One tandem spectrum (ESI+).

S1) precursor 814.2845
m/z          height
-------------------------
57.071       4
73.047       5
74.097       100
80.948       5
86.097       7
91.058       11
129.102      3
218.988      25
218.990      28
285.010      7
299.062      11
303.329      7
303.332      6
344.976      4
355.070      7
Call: No confident formula. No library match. RT 1265 s.

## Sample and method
Instrument: Q Exactive HF
Study design: Top-down proteomics of venoms from twelve Turkish viper species. Each venom was analysed native and after reduction with TCEP to characterise venom proteoforms including disulfide-bonded ones.
Run type: blank
Dataset: Top-down venomics of 12 turkish viper species
